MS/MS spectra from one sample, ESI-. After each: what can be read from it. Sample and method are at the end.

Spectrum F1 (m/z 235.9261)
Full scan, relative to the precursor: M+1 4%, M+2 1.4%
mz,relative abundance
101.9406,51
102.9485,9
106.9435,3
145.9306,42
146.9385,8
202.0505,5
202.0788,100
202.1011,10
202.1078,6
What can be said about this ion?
Likely inorganic or metal-containing ion. (p = 0.80). Elutes at 703 s. Energy setting: 25.

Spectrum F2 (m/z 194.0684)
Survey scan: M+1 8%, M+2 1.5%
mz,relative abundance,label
79.9569,8,
121.0155,12,C4HN4O-
149.0102,13,
179.0447,20,C6H5N5O2-•
194.0683,100,C7H8N5O2- precursor
Annotation?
Ion C7H8N5O2-, likely [M-H]- of C7H9N5O2; structure open. (p = 0.89). Elutes at 706 s. Energy setting: 25.
Chance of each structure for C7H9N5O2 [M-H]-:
- Cn1c(=O)[nH]c2c([nH]c(=O)n2C)c1=N, p=0.37
- Cn1c(=O)[nH]c(=N)c2[nH]c(=O)n(C)c21, p=0.17
- 8-Aminotheophylline, Cn1c(=O)c2[nH]c(N)nc2n(C)c1=O, p=0.14
- something else, p=0.32

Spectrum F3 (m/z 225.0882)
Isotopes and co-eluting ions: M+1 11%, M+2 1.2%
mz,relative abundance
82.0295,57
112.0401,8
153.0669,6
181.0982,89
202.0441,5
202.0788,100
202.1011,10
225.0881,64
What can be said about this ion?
Precursor loses CO2 to 181.0982. Formula: undetermined. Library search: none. Elutes at 708 s. Energy setting: 25.

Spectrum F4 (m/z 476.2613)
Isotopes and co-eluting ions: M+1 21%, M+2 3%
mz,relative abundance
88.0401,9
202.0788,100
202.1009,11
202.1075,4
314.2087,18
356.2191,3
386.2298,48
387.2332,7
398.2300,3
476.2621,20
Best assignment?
Precursor loses C6H10O5 to 314.2087. Formula: undetermined. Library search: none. Elutes at 711 s. Energy setting: 25.

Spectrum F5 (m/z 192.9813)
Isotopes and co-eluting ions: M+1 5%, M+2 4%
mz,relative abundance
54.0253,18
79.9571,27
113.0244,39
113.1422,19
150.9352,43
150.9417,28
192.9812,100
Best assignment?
Best ion formula, uncertain: C5H5O6S-. Elutes at 711 s. Energy setting: 25.

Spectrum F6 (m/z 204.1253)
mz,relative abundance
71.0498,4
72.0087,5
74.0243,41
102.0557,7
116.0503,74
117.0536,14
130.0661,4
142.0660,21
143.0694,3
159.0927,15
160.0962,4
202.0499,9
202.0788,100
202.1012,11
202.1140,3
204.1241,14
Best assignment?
Formula: undetermined. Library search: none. The spectrum may be mixed. Elutes at 712 s. Energy setting: 25.

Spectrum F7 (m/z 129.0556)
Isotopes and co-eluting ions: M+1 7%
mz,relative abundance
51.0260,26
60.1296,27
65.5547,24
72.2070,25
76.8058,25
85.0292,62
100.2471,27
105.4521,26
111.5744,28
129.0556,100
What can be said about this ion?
Composition C6H9O3-; not identified further. A better scan would help confirm this. Much of the strong signal is not assigned to this ion. Elutes at 713 s. Energy setting: 25.

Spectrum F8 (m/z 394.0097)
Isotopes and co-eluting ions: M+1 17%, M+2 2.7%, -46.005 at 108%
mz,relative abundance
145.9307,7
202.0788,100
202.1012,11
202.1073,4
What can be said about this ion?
Reads as copper adduct ion (CuC15H16O7Na-). (p = 0.65). Elutes at 717 s. Energy setting: 25.

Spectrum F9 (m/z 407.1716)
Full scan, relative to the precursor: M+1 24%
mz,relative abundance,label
116.0503,6,C8H6N-
159.0927,4,
202.0500,5,C11H8NO3-
202.0788,71,
202.1012,7,
203.0825,100,C11H11N2O2-
204.0858,10,
Best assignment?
Best ion formula, uncertain: C22H23N4O4-. Another ion of the same compound would help confirm this. (p = 0.89). Elutes at 720 s. Energy setting: 25.

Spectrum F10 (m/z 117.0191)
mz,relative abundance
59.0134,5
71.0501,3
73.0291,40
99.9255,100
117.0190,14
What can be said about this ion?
Ion C4H5O4-, likely [M-H]- of C4H6O4; structure open. The spectrum may be mixed. Elutes at 722 s. Energy setting: 25.

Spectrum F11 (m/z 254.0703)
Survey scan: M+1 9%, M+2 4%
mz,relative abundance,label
79.9571,1,
80.9648,1,
106.9806,3,C2H3O3S-
124.0072,31,C2H6NO3S-
152.0022,13,C3H6NO4S-
202.0788,18,
202.1008,2,
202.1076,1,
254.0705,100,C8H16NO6S- precursor
Annotation?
[M-H]- of C8H17NO6S; best candidate, uncertain: CC(C)(CO)C(O)C(=O)NCCS(=O)(=O)O. Class: Fatty Acyls. (p = 0.50). Elutes at 723 s. Energy setting: 25.
Chance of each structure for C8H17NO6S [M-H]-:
- CC(C)(CO)C(O)C(=O)NCCS(=O)(=O)O, p=0.50
- something else, p=0.50

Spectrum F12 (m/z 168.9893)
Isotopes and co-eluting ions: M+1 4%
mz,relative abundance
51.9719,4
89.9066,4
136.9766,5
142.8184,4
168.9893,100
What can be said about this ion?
Likely inorganic or metal-containing ion. (p = 0.65). Elutes at 727 s. Energy setting: 25.

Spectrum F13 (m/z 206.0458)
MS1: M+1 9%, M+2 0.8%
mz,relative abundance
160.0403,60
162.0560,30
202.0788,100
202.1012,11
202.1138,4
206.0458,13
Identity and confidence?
Best ion formula, uncertain: C10H8NO4-. Much of the strong signal is not assigned to this ion. Elutes at 728 s. Energy setting: 25.

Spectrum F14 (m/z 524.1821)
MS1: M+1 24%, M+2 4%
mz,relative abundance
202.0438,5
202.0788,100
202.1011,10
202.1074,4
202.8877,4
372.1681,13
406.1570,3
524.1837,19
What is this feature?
Candidate ion formulas, none certain: C20H35N3O9PS- (score 0.34, explains 92%). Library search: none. Elutes at 730 s. Energy setting: 25.

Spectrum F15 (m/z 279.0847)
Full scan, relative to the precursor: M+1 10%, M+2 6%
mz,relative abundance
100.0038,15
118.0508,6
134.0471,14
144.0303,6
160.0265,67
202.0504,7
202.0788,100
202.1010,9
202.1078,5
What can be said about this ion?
Formula: undetermined. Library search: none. Elutes at 731 s. Energy setting: 25.

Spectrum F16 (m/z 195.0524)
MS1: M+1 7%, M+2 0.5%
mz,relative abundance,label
110.0358,6,C4H4N3O-
137.0229,12,C5H3N3O2-•
180.0289,65,C6H4N4O3-•
195.0523,100,C7H7N4O3- precursor
What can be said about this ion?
[M-H]- of C7H8N4O3; best candidate, uncertain: 1,7-dimethyluric acid, Cn1c(=O)[nH]c2[nH]c(=O)n(C)c2c1=O. Class: Imidazopyrimidines. (p = 0.58). Elutes at 733 s. Energy setting: 25.
Chance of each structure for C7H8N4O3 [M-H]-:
- 1,7-dimethyluric acid, Cn1c(=O)[nH]c2[nH]c(=O)n(C)c2c1=O, p=0.58
- 6,8-dihydroxy-3,7-dimethylpurin-2-one, Cn1c(=O)[nH]c(=O)c2c1[nH]c(=O)n2C, p=0.07
- 1,3-dimethyluric acid, Cn1c(=O)c2[nH]c(=O)[nH]c2n(C)c1=O, p=0.05
- something else, p=0.30

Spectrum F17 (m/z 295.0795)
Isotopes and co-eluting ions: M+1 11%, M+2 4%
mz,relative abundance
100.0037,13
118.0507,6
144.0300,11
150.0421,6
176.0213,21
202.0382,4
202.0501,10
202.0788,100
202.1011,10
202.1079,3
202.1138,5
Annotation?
Formula: undetermined. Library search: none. Elutes at 735 s. Energy setting: 25.

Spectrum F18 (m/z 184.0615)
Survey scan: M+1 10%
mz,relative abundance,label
59.0134,45,C2H3O2-
112.0401,97,C5H6NO2-
133.9093,37,
156.8946,52,
184.0618,100,C8H10NO4- precursor
What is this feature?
Ion C8H10NO4-, likely [M-H]- of C8H11NO4; structure open. (p = 0.90). Elutes at 737 s. Energy setting: 25.
Chance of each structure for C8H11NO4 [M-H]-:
- 3-(3-hydroxy-4-oxo-2,3-dihydropyridin-1-yl)propanoic acid, O=C(O)CCN1C=CC(=O)C(O)C1, p=0.14
- 3-(2,6-dioxopiperidin-3-yl)propanoic acid, O=C(O)CCC1CCC(=O)NC1=O, p=0.08
- something else, p=0.78

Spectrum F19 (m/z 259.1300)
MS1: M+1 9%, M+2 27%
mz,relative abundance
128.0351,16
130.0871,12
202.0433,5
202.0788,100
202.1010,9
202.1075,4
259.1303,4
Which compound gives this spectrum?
Composition C11H19N2O5-; not identified further. Much of the strong signal is not assigned to this ion. Elutes at 738 s. Energy setting: 25.

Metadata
Organism or sample type: Homo sapiens
Mass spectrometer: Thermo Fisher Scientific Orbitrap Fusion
Preparation in this study: Milk and stool extracted with ice-cold methanol (stool in methanol:water 1:1, bead-beaten), diluted 1:10; reversed-phase Luna C18 LC, Orbitrap Fusion, positive and negative mode, 120,000 resolution.
Study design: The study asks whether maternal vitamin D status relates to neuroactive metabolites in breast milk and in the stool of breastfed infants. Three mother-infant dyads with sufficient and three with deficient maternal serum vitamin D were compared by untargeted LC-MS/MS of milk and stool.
Sample metadata: material: infant stool; extract: methanol; clinical group: maternal vitamin D deficient (25-D <20 ng/mL); sample source: Infant Stool MS Ionization
Project: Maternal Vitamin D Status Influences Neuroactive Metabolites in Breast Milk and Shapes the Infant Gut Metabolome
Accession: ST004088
